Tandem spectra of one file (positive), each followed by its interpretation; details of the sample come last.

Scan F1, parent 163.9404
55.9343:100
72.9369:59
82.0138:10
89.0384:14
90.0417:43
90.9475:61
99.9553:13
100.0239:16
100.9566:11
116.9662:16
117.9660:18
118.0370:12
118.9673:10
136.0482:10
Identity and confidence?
Probably not a sample metabolite as such: iron adduct ion, FeC2H4O5+. This scan alone may not settle the call. Estimated probability 0.85. It comes off at 153 s.

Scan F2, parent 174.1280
55.0540:100 (C4H7+ loss of C8H9N)
55.9342:63
56.9347:28
72.9370:24
82.0651:13 (C5H8N+ loss of C7H8)
84.0805:12 (C5H10N+ loss of C7H6)
90.9473:18
101.0594:68
106.0647:19 (C7H8N+ loss of C5H8)
118.0651:37 (C8H8N+ loss of C4H8)
132.0806:50 (C9H10N+ loss of C3H6)
144.0805:13 (C10H10N+ loss of C2H6)
145.0886:13 (C10H11N+•)
174.1275:22 (C12H16N+ (precursor))
Annotation?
C12H16N+; most likely C12H15N as [M+H]+. No structure assigned. Estimated probability 0.90. It comes off at 155 s.
Ranked candidates for C12H15N [M+H]+: 0.26 2,2,4-Trimethyl-1,2-dihydroquinoline, CC1=CC(C)(C)Nc2ccccc21; 0.74 other

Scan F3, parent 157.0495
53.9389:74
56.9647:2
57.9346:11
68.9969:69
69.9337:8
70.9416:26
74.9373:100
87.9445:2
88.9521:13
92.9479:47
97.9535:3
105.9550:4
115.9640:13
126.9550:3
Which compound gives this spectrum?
Likely inorganic or metal-containing ion. Estimated probability 0.80. It comes off at 157 s.

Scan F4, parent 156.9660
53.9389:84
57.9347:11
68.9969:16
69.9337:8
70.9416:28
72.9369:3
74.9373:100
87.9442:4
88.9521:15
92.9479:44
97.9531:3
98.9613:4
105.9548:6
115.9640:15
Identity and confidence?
Likely inorganic or metal-containing ion. Estimated probability 0.80. It comes off at 157 s.

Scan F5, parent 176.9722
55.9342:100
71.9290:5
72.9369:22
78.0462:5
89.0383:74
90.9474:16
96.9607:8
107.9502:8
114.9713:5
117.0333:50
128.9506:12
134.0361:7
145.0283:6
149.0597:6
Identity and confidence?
Likely inorganic or metal-containing ion. Estimated probability 0.80. It comes off at 160 s.

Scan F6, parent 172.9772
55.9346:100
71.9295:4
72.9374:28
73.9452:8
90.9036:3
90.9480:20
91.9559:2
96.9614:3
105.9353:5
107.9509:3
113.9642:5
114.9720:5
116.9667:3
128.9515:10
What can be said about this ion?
Likely inorganic or metal-containing ion. Estimated probability 0.80. It comes off at 161 s.

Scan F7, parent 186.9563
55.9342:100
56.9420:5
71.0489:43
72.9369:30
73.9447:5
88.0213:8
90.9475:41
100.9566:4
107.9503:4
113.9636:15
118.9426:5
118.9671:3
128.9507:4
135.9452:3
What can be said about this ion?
Likely inorganic or metal-containing ion. Estimated probability 0.80. It comes off at 163 s.

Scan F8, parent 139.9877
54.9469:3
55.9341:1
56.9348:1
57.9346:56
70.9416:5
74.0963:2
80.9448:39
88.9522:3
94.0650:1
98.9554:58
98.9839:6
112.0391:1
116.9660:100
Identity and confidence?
Likely inorganic or metal-containing ion. Estimated probability 0.80. It comes off at 164 s.

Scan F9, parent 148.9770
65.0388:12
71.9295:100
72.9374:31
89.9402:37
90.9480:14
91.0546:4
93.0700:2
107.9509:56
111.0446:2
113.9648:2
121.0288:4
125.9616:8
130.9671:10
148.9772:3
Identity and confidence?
Likely inorganic or metal-containing ion. Estimated probability 0.80. It comes off at 165 s.

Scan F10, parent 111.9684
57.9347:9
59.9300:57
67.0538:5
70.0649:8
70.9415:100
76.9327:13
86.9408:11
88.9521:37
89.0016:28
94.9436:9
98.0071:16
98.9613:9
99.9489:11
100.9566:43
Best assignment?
Likely inorganic or metal-containing ion. Estimated probability 0.80. It comes off at 165 s.

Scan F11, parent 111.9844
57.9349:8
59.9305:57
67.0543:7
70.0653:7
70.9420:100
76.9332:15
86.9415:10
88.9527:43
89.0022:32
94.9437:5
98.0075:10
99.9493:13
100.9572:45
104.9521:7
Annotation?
Likely inorganic or metal-containing ion. Estimated probability 0.80. It comes off at 165 s.

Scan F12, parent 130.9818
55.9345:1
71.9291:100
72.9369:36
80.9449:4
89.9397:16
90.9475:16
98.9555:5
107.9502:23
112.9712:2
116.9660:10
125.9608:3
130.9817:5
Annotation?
Likely inorganic or metal-containing ion. Estimated probability 0.80. It comes off at 165 s.

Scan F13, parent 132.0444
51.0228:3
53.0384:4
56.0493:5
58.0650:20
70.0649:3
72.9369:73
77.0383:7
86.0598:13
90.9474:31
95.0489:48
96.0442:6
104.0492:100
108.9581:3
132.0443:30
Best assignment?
Composition C8H6NO+; not identified further. Another ion of the same compound would help confirm this. Much of the strong signal is not assigned to this ion. It comes off at 165 s.

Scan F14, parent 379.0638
93.0696:100 (C7H9+)
95.0488:31 (C6H7O+)
109.0644:33 (C7H9O+)
119.0853:35 (C9H11+)
121.0647:40 (C8H9O+)
145.1010:50 (C11H13+)
147.0438:39 (C9H7O2+)
157.1010:32
159.0802:27 (C11H11O+)
159.1167:26
161.0960:56 (C11H13O+)
173.1324:32
189.0912:27 (C12H13O2+ loss of C3H3NaO8)
211.1119:26
What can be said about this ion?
Likely pentamethyl cyclopenta-1,3-diene-1,2,3,4,5-pentacarboxylate, COC(=O)C1=C(C(=O)OC)C(C(=O)OC)C(C(=O)OC)=C1C(=O)OC (C15H16O10, [M+Na]+). Estimated probability 0.71. It comes off at 166 s.
Ranked candidates for C15H16O10 [M+Na]+: 0.71 pentamethyl cyclopenta-1,3-diene-1,2,3,4,5-pentacarboxylate, COC(=O)C1=C(C(=O)OC)C(C(=O)OC)C(C(=O)OC)=C1C(=O)OC; 0.29 other

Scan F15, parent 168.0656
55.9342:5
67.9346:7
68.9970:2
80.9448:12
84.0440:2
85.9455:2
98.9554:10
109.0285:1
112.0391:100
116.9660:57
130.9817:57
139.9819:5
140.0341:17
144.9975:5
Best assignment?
Ion formula probably C8H10NO3+. Much of the strong signal is not assigned to this ion. It comes off at 167 s.

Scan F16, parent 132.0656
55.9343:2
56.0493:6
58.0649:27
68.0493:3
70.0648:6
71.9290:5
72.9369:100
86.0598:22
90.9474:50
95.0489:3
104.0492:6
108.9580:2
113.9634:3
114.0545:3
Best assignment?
C5H10NO3+; most likely C5H9NO3 as [M+H]+. No structure assigned. Much of the strong signal is not assigned to this ion. It comes off at 167 s.

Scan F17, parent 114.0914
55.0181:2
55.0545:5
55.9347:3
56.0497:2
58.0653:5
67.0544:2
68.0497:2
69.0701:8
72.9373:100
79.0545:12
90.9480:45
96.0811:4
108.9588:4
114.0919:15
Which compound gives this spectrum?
Ion formula probably C6H12NO+. Much of the strong signal is not assigned to this ion. It comes off at 169 s.

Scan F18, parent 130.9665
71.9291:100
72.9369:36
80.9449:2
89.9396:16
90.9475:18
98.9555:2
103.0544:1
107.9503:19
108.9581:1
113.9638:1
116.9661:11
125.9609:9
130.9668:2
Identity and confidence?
Likely inorganic or metal-containing ion. Estimated probability 0.80. It comes off at 170 s.

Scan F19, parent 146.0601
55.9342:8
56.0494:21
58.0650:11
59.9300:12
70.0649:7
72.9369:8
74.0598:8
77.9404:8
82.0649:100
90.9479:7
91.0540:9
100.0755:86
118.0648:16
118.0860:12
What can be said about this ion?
Composition C9H8NO+; not identified further. Possibly formed in the source. It comes off at 171 s.

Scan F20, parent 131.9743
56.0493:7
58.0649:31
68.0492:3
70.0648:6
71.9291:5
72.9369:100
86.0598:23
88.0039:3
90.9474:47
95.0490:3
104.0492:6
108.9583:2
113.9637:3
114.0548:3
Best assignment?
Likely inorganic or metal-containing ion. Estimated probability 0.80. It comes off at 171 s.

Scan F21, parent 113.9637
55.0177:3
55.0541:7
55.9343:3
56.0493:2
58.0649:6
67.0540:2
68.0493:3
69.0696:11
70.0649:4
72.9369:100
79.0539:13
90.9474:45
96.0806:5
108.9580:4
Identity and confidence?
Probably not a sample metabolite as such: iron adduct ion, FeC2H4NO+. Estimated probability 0.97. It comes off at 172 s.

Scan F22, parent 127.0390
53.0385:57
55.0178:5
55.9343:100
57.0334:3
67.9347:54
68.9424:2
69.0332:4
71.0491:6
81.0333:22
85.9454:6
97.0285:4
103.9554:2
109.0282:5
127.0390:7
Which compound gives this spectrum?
Composition C6H7O3+; not identified further. Possibly formed in the source. Much of the strong signal is not assigned to this ion. It comes off at 173 s.

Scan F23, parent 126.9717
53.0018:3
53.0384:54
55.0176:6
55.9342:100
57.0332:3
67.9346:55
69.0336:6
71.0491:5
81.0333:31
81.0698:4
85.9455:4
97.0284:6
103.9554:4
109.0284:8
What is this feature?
Probably not a sample metabolite as such: iron adduct ion, FeC3H5NO+. Estimated probability 0.97. It comes off at 175 s.

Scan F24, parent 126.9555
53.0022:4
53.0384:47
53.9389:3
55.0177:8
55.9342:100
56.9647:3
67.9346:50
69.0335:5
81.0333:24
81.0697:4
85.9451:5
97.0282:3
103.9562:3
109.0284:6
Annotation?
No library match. Formula: undetermined. It comes off at 175 s.

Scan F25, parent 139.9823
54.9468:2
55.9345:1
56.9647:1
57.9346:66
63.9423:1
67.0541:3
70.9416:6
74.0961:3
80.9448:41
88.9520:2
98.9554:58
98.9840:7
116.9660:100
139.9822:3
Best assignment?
Likely inorganic or metal-containing ion. Estimated probability 0.80. It comes off at 177 s.

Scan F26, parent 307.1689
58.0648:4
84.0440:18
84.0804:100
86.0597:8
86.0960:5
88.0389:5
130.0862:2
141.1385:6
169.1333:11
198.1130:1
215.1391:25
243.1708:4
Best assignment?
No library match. Ranked ion formulas (unconfirmed): C13H27N2O4S+ (score 0.85, explains 97%). Top candidate: [M+H]+ of C13H26N2O4S. Assuming C13H27N2O4S+: assigned ions: 243.1708 C12H23N2O3+, 215.1391 C10H19N2O3+, 169.1333 C9H17N2O+, 141.1385 C8H17N2+, 88.0389 C3H6NO2+, 86.0960 C5H12N+, 86.0597 C4H8NO+, 84.0804 C5H10N+, 84.0440 C4H6NO+. It comes off at 178 s.

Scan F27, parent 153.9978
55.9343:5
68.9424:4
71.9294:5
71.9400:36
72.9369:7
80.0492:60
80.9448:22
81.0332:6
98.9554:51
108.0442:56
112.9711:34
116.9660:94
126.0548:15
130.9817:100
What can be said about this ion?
Likely inorganic or metal-containing ion. Estimated probability 0.80. It comes off at 179 s.

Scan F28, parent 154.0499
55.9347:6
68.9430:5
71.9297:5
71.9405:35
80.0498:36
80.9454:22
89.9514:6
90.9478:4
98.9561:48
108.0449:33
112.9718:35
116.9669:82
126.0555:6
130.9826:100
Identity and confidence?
C7H8NO3+; most likely C7H7NO3 as [M+H]+. No structure assigned. Much of the strong signal is not assigned to this ion. It comes off at 180 s.

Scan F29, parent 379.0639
119.0487:6 (C8H7O+)
147.0437:100 (C9H7O2+)
169.0258:11 (C9H6NaO2+)
215.0166:2
233.0268:49 (C6H10NaO8+ loss of C9H6O2)
What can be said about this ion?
[M+Na]+ of C15H16O10; best candidate, uncertain: Coumaroyl + C6H9O8, O=C(C=Cc1ccc(O)cc1)OC(C(=O)O)C(O)C(O)C(O)C(=O)O. Estimated probability 0.67. It comes off at 187 s.
Ranked candidates for C15H16O10 [M+Na]+: 0.67 Coumaroyl + C6H9O8, O=C(C=Cc1ccc(O)cc1)OC(C(=O)O)C(O)C(O)C(O)C(=O)O; 0.33 other

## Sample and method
Sample origin: Piper
Mass spectrometer: Orbitrap ID-X
Preparation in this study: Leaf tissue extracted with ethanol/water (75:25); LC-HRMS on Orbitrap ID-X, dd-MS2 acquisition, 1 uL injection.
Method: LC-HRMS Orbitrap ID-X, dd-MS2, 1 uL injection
Extract: ethanol/water 75:25
Material: leaf
Dataset: Piper Plants LC-HRMS Screening
Repository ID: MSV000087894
